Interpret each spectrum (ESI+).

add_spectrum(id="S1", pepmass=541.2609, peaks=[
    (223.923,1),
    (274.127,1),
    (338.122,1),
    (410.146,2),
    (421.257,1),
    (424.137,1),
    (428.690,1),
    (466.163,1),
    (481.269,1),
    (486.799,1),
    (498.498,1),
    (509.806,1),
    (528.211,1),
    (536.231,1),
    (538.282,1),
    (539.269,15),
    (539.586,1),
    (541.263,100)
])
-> Best ion formula, uncertain: C22H46KO12+. This ion alone may not settle the call. RT = 2.8 min

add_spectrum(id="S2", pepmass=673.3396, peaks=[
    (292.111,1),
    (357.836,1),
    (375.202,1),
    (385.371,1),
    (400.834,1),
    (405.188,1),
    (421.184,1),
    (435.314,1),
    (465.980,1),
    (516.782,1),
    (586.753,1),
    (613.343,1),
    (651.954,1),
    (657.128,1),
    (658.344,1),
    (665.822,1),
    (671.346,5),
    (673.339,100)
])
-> Best ion formula, uncertain: C28H58KO15+. This ion alone may not settle the call. RT = 3.0 min

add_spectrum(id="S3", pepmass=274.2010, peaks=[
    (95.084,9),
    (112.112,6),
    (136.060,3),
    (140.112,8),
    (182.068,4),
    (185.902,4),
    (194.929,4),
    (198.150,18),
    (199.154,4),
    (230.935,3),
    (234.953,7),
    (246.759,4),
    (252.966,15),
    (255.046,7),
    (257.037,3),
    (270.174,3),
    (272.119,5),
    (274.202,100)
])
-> Assigned ions: 198.150 C11H20NO2+, 136.060 C4H10NO4+, 112.112 C7H14N+, 95.084 C7H11+. Best ion formula, uncertain: C14H28NO4+. RT = 2.4 min

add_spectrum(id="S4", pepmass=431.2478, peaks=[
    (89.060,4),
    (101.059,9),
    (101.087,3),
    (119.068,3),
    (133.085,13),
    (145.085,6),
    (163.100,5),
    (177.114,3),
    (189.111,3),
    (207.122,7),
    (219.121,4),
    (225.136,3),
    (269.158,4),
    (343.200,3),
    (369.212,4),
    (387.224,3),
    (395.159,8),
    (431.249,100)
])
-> Low-mass fragments fit 89.060 C4H9O2+. RT = 2.2 min

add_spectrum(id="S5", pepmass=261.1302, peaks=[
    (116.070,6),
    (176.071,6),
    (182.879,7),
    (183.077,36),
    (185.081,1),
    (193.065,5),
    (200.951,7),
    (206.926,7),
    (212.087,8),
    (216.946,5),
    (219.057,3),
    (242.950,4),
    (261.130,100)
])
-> Best ion formula, uncertain: C10H22NaO6+. This ion alone may not settle the call. RT = 2.3 min

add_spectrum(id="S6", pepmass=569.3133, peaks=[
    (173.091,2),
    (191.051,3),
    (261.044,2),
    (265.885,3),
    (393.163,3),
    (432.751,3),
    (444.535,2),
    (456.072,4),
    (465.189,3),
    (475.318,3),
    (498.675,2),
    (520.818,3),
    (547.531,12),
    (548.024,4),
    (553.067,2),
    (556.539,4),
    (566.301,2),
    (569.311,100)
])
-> Best ion formula, uncertain: C24H50NaO13+. This ion alone may not settle the call. RT = 2.9 min

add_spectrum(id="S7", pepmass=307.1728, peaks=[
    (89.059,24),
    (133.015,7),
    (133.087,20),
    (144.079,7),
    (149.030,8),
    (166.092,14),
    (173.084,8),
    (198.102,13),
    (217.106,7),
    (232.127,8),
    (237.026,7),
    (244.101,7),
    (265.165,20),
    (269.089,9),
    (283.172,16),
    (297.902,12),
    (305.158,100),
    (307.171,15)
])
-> Losses from the precursor: C2H2O to 265.165. Low-mass fragments fit 89.059 C4H9O2+. RT = 3.0 min

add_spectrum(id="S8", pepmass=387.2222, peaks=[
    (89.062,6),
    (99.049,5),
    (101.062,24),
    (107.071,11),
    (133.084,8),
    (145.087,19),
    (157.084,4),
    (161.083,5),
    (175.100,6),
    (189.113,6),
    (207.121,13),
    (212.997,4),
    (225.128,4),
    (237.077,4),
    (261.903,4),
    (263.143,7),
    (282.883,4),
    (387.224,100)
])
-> Low-mass fragments fit 101.062 C5H9O2+. RT = 2.2 min

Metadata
Organism or sample type: Homo sapiens
Mass spectrometer: maXis
Clinical group: healthy
Method: C18 reverse phase, ESI positive, maXis
Extract: ethanol-water 1:1
Material: facial skin swab
Project: Shiseido skin samples
Accession: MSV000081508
